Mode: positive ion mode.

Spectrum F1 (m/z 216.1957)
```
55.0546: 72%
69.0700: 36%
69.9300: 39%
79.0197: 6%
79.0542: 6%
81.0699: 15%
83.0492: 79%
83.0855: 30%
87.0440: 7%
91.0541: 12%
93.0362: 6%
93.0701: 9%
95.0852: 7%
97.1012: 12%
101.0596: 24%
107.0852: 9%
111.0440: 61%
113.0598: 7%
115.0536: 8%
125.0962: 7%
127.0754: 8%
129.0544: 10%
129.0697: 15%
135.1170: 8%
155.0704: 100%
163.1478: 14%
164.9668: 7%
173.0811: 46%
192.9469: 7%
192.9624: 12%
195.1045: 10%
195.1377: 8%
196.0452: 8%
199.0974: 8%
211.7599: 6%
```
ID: Likely formula C12H22O2 ([M+NH4]+, ion C12H26NO2+). (p = 0.89).
Annotated peaks: m/z 55.0546 C4H7+ (C8H19NO2 lost) | m/z 69.0700 C5H9+ (C7H17NO2 lost) | m/z 79.0542 C6H7+ (C6H19NO2 lost) | m/z 81.0699 C6H9+ (C6H17NO2 lost) | m/z 83.0492 C5H7O+ (C7H19NO lost) | m/z 83.0855 C6H11+ (C6H15NO2 lost) | m/z 87.0440 C4H7O2+ (C8H19N lost) | m/z 91.0541 C7H7+ (C5H19NO2 lost) | m/z 93.0701 C7H9+ (C5H17NO2 lost) | m/z 95.0852 C7H11+ (C5H15NO2 lost) | m/z 97.1012 C7H13+ (C5H13NO2 lost) | m/z 101.0596 C5H9O2+ (C7H17N lost) | m/z 107.0852 C8H11+ (C4H15NO2 lost) | m/z 113.0598 C6H9O2+ (C6H17N lost) | m/z 135.1170 C10H15+ (C2H11NO2 lost) | m/z 163.1478 C12H19+ (2 H2O + NH3 lost)

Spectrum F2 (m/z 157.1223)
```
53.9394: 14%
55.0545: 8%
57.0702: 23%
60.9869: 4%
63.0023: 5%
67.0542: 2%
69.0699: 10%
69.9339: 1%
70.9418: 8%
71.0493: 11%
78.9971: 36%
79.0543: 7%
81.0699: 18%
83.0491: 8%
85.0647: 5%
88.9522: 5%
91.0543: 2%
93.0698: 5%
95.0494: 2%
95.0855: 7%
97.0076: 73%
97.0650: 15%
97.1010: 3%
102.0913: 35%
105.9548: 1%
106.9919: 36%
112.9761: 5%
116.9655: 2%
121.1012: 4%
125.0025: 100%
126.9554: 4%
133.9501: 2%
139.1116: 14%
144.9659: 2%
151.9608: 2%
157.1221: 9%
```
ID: Likely formula C9H16O2 ([M+H]+, ion C9H17O2+). Some main peaks are unassigned, so the spectrum may be mixed.

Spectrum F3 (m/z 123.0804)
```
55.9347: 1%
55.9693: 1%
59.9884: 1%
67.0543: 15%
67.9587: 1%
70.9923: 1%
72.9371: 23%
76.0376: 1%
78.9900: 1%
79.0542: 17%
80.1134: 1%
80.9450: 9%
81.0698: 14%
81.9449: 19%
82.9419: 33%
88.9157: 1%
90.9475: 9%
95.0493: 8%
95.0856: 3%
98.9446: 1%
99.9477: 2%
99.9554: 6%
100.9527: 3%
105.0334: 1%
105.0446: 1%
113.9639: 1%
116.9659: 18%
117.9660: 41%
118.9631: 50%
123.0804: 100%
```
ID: Tentative composition C8H11O+. Some main peaks are unassigned, so the spectrum may be mixed.

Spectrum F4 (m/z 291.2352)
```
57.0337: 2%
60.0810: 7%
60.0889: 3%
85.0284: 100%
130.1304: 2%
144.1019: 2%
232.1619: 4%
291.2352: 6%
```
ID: Fragments with one fitting formula: 85.0284 C4H5O2+, 60.0810 C3H10N+. No formula scored well. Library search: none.

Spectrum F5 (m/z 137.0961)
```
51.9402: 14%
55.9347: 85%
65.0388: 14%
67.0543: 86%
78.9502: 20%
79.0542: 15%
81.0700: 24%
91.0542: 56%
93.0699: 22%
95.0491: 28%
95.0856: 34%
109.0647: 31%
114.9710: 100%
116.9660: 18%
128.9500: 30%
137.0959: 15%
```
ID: Ion formula C9H13O+; adduct and structure open. (p = 1.00).
Annotated peaks: m/z 65.0388 C5H5+ (C4H8O lost) | m/z 67.0543 C5H7+ (C4H6O lost) | m/z 79.0542 C6H7+ (C3H6O lost) | m/z 81.0700 C6H9+ (C3H4O lost) | m/z 91.0542 C7H7+ (C2H6O lost) | m/z 93.0699 C7H9+ (C2H4O lost) | m/z 95.0491 C6H7O+ (C3H6 lost) | m/z 95.0856 C7H11+ (C2H2O lost) | m/z 109.0647 C7H9O+ (C2H4 lost) | m/z 137.0959 precursor

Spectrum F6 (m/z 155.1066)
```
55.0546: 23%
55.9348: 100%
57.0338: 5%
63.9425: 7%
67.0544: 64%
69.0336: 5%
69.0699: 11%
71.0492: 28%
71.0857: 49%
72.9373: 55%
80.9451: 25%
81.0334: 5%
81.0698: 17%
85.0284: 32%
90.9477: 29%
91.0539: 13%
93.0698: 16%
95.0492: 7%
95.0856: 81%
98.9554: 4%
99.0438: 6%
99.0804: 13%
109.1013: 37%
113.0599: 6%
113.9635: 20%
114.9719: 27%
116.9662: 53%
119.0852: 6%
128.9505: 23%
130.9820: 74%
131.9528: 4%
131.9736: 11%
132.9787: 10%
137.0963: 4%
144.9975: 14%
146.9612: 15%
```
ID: Likely formula C9H14O2 ([M+H]+, ion C9H15O2+). Some main peaks are unassigned, so the spectrum may be mixed.

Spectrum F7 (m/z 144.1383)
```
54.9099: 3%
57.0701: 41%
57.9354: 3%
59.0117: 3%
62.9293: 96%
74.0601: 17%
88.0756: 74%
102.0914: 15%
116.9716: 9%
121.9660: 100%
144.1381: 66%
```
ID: Likely formula C8H17NO ([M+H]+, ion C8H18NO+).

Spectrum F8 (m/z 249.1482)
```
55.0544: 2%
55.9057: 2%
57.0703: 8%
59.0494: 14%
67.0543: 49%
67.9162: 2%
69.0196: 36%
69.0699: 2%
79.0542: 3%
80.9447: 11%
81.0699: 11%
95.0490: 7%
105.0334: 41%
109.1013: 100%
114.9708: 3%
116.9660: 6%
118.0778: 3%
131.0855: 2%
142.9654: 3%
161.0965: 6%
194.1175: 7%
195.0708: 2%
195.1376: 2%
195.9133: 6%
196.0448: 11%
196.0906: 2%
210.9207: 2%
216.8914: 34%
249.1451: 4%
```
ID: Fragments with one fitting formula: 109.1013 C8H13+, 95.0490 C6H7O+, 81.0699 C6H9+, 67.0543 C5H7+, 59.0494 C3H7O+, 57.0703 C4H9+. Candidate ion formulas, none certain: C15H21O3+ (score 0.31, explains 60%). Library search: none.

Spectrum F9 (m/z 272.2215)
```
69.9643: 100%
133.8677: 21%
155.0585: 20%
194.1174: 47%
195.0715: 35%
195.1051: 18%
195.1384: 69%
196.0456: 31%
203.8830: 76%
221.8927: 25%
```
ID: Ion formula C15H30NO3+; adduct and structure open. Some main peaks are unassigned, so the spectrum may be mixed.

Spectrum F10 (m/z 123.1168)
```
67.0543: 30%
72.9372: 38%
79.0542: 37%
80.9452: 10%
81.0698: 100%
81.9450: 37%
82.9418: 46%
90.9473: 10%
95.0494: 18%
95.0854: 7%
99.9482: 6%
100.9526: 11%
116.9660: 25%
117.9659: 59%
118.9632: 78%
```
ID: Ion formula C9H15+; adduct and structure open. Some main peaks are unassigned, so the spectrum may be mixed.

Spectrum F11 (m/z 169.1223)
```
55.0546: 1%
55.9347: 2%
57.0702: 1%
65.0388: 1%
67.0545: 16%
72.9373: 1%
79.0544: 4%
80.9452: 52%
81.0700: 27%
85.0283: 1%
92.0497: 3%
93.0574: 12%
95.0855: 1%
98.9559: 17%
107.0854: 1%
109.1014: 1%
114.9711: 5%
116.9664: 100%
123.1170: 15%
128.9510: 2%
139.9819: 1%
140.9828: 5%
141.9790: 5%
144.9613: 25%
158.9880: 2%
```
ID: Likely formula C10H16O2 ([M+H]+, ion C10H17O2+). Some main peaks are unassigned, so the spectrum may be mixed.

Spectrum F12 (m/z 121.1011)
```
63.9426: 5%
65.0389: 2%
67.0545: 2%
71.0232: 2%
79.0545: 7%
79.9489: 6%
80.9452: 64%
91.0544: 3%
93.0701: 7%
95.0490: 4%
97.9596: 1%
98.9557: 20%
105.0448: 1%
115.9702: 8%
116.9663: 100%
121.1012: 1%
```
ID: Tentative composition C9H13+. The call may need more than this one scan. Some main peaks are unassigned, so the spectrum may be mixed.

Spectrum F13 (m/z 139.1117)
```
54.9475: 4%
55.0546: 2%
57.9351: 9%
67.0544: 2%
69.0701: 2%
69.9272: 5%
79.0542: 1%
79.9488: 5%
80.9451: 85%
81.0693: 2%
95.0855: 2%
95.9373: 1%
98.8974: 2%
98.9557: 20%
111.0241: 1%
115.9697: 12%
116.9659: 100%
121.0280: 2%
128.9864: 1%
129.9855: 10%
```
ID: Tentative composition C9H15O+. The call may need more than this one scan. Some main peaks are unassigned, so the spectrum may be mixed.

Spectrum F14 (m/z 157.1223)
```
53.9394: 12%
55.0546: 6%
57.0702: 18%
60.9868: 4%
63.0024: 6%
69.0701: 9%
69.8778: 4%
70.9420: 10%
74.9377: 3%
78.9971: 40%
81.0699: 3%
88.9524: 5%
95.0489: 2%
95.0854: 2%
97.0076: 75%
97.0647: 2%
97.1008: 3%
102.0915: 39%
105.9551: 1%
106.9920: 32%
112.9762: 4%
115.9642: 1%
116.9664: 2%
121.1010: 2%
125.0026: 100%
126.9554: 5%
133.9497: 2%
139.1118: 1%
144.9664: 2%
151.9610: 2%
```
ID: Likely formula C9H16O2 ([M+H]+, ion C9H17O2+). Some main peaks are unassigned, so the spectrum may be mixed.

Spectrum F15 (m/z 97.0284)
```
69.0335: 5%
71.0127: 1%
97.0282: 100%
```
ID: Likely formula C5H4O2 ([M+H]+, ion C5H5O2+). (p = 0.86).
Ranked candidates for C5H4O2 [M+H]+: 0.27 4-Pyrone, O=c1ccocc1 | 0.05 2,5-dioxabicyclo[4.1.0]hepta-1(6),3-diene, C1=COC2=C(C2)O1 | 0.68 not listed
Annotated peaks: m/z 69.0335 C4H5O+ (CO lost) | m/z 71.0127 C3H3O2+ (C2H2 lost) | m/z 97.0282 precursor

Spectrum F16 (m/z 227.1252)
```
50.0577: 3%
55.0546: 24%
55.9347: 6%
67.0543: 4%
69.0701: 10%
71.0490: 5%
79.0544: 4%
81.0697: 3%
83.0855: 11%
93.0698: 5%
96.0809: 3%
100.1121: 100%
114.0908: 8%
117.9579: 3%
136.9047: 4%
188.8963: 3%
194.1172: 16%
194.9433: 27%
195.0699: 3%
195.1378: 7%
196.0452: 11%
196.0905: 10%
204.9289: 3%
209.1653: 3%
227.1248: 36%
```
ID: Fragments with one fitting formula: 83.0855 C6H11+, 69.0701 C5H9+, 55.0546 C4H7+. No formula scored well. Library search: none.
